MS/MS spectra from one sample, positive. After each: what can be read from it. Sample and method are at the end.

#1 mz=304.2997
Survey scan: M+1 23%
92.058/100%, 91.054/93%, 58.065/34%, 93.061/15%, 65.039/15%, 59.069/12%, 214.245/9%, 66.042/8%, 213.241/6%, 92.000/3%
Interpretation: Ion formula C21H38N+; adduct and structure open. Likely class: Benzene and substituted derivatives. It comes off at 188 s. Energy setting: 53.
Peaks: 58.065 C3H8N+; 65.039 C5H5+; 91.054 C7H7+

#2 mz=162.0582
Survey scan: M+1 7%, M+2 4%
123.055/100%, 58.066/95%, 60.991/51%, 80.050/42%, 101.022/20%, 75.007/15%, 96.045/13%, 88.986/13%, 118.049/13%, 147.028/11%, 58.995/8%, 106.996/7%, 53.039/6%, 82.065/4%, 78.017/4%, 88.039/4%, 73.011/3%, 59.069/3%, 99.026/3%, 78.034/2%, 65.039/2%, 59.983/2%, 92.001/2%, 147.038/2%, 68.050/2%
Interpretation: Ion formula probably C6H12NO2S+. Much of the strong signal is not assigned to this ion. It comes off at 168 s. Energy setting: 53.

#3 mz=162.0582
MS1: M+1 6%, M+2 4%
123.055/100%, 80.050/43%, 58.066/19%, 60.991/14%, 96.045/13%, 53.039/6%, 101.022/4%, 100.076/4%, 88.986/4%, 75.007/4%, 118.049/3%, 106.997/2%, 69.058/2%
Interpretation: Ion formula probably C6H12NO2S+. Much of the strong signal is not assigned to this ion. It comes off at 191 s. Energy setting: 53.

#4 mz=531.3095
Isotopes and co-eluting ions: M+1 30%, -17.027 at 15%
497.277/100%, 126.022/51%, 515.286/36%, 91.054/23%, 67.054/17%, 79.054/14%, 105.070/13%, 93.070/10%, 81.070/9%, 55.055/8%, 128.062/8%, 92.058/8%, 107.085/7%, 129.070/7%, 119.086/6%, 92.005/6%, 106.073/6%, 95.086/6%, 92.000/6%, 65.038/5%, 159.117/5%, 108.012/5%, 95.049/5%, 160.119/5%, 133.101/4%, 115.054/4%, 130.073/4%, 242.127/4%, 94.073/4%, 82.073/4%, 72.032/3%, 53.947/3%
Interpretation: Ion formula probably C26H47N2O7S+. Another ion of the same compound would help confirm this. It comes off at 200 s. Energy setting: 53.

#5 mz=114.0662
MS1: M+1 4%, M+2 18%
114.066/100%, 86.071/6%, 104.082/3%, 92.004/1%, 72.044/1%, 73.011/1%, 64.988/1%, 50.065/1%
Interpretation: Ion formula C4H8N3O+; adduct and structure open. A better scan would help confirm this. It comes off at 184 s. Energy setting: 53.

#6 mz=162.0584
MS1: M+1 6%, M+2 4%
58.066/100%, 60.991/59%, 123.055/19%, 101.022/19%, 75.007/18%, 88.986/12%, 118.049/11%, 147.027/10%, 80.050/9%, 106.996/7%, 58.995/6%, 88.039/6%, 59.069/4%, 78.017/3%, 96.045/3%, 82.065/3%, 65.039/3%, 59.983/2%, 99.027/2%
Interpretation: Likely formula C6H11NO2S ([M+H]+, ion C6H12NO2S+). Much of the strong signal is not assigned to this ion. It comes off at 171 s. Energy setting: 53.

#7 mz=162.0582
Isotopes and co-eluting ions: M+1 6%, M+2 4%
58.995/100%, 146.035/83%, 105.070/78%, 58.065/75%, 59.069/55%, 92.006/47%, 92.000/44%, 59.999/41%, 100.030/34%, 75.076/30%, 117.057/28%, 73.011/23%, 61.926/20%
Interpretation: Likely formula C6H11NO2S ([M+H]+, ion C6H12NO2S+). Much of the strong signal is not assigned to this ion. It comes off at 162 s. Energy setting: 53.

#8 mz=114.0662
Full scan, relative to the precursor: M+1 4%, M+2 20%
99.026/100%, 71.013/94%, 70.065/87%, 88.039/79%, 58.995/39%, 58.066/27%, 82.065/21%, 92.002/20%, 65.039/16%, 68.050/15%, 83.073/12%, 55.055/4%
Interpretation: Ion formula C4H8N3O+; adduct and structure open. A better scan would help confirm this. Much of the strong signal is not assigned to this ion. It comes off at 174 s. Energy setting: 53.

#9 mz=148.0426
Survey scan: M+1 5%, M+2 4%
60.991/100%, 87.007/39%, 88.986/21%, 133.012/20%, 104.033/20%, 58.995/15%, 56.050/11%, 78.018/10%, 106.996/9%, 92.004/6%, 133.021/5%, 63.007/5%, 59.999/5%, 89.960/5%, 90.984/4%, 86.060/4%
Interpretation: Ion formula C5H10NO2S+; adduct and structure open. A better scan would help confirm this. Much of the strong signal is not assigned to this ion. It comes off at 217 s. Energy setting: 53.

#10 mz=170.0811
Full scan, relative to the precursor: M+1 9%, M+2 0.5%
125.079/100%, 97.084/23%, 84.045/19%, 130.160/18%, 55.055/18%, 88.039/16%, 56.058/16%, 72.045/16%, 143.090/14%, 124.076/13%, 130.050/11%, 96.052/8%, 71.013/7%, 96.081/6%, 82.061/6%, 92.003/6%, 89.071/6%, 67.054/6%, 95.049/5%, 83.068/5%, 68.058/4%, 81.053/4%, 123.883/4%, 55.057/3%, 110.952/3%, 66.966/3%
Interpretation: Ion formula C8H12NO3+; adduct and structure open. Much of the strong signal is not assigned to this ion. It comes off at 158 s. Energy setting: 53.

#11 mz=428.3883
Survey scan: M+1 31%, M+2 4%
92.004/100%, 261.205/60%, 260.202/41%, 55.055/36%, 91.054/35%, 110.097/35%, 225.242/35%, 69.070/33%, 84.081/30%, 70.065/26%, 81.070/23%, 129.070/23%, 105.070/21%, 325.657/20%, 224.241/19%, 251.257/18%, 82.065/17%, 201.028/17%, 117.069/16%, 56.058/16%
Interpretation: Fragments with one fitting formula: 129.070 C10H9+, 110.097 C7H12N+, 105.070 C8H9+, 91.054 C7H7+, 84.081 C5H10N+, 82.065 C5H8N+, 81.070 C6H9+, 70.065 C4H8N+, 69.070 C5H9+, 55.055 C4H7+. Commonly read as 91.054 (benzyl or tropylium), 84.081 (lysine or pipecolate immonium), 70.065 (proline immonium), though other structures fit. It comes off at 223 s. Energy setting: 53.

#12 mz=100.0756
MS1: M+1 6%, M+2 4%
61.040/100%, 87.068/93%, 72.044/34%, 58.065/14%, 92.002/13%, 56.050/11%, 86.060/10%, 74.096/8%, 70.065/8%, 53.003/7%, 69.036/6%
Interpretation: Ion formula C5H10NO+; adduct and structure open. It comes off at 181 s. Energy setting: 53.
Peaks: 53.003 C3HO+ loss of C2H9N; 56.050 C3H6N+ loss of C2H4O; 58.065 C3H8N+ loss of C2H2O; 70.065 C4H8N+ loss of CH2O; 72.044 C3H6NO+ loss of C2H4; 86.060 C4H8NO+ loss of CH2

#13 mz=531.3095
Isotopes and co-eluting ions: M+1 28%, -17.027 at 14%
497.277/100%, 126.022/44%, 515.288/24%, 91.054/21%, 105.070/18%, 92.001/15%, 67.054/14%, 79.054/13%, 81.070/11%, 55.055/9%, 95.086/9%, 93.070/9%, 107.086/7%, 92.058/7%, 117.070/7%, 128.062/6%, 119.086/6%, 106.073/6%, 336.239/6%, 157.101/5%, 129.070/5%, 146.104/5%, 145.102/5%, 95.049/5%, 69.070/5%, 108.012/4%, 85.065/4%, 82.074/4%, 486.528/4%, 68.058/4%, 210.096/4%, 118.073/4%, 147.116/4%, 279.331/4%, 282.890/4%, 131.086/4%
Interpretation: Ion formula probably C26H47N2O7S+. Another ion of the same compound would help confirm this. It comes off at 178 s. Energy setting: 53.
Peaks: 55.055 C4H7+; 67.054 C5H7+; 69.070 C5H9+; 79.054 C6H7+; 81.070 C6H9+; 85.065 C5H9O+; 91.054 C7H7+; 92.001 C4N2O+•; 93.070 C7H9+; 95.049 C6H7O+; 95.086 C7H11+; 105.070 C8H9+; 107.086 C8H11+; 108.012 C2H6NO2S+; 117.070 C9H9+; 119.086 C9H11+; 126.022 C2H8NO3S+; 129.070 C10H9+; 145.102 C11H13+; 157.101 C12H13+; 210.096 C11H16NOS+; 336.239 C16H34NO6+ loss of C10H13NOS

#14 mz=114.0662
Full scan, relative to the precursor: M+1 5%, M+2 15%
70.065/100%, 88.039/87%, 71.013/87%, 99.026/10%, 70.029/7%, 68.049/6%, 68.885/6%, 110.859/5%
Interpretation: Likely formula C4H7N3O ([M+H]+, ion C4H8N3O+). It comes off at 204 s. Energy setting: 53.

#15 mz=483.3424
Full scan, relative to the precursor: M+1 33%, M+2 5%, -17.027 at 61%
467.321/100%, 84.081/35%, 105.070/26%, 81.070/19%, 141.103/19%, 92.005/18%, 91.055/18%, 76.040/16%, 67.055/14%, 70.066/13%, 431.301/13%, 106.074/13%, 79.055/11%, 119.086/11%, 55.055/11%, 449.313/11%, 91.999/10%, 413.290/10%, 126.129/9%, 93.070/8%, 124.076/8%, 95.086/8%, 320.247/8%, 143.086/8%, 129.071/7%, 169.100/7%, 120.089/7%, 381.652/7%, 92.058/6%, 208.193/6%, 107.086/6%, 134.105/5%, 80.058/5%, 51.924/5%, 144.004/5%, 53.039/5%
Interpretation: Ion formula probably C26H47N2O6+. It comes off at 162 s. Energy setting: 53.
Peaks: 53.039 C4H5+; 55.055 C4H7+; 67.055 C5H7+; 70.066 C4H8N+; 76.040 C2H6NO2+; 79.055 C6H7+; 81.070 C6H9+; 84.081 C5H10N+; 91.055 C7H7+; 91.999 CH2NO4+; 93.070 C7H9+; 95.086 C7H11+; 105.070 C8H9+; 107.086 C8H11+; 119.086 C9H11+; 124.076 C7H10NO+; 126.129 C8H16N+; 129.071 C10H9+; 141.103 C7H13N2O+; 143.086 C11H11+; 413.290 C23H41O6+ loss of C3H6N2

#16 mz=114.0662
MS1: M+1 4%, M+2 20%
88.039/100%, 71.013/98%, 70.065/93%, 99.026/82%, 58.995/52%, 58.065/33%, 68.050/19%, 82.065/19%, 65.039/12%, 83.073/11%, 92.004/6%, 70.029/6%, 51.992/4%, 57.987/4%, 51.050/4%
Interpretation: Ion formula C4H8N3O+; adduct and structure open. A better scan would help confirm this. Much of the strong signal is not assigned to this ion. It comes off at 175 s. Energy setting: 53.

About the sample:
Organism or sample type: Mus musculus
Mass spectrometer: Thermo Q Exactive Orbitrap
This injection: material: duodenum intestinal content; time: 4 h after injection; dose: 3 µg per mouse; treatment: intracerebroventricular leptin; chromatography: HILIC; Merck SeQuant ZIC-HILIC (150 x 2.1 mm, 5 µm); sample source: Intestinal content
Dataset: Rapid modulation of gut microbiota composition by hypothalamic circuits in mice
